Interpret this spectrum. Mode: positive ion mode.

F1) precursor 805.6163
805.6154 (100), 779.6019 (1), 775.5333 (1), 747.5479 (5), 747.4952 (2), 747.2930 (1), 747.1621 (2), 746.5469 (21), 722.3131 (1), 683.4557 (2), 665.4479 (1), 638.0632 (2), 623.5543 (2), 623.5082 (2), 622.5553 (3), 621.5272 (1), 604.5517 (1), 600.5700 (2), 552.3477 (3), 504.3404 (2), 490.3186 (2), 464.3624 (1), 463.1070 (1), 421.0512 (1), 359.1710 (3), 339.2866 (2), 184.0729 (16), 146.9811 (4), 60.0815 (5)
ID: Tentatively the lipid SM 40:3;O2 (C45H87N2O6P, [M+Na]+). Estimated probability 0.66. Observed at 14.5 min.
Peak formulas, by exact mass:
60.0815 C3H10N+
146.9811 C2H5NaO4P+
622.5553 C42H72NO2+ (C3H15NNaO4P lost)
746.5469 C42H78NNaO6P+ (C3H9N lost)
805.6154 C45H87N2NaO6P+ precursor

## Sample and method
Organism: Homo sapiens
MS platform: 6545 Q-TOF LC/MS
This injection: dose: 5 uL injection; method: reversed-phase LC
Data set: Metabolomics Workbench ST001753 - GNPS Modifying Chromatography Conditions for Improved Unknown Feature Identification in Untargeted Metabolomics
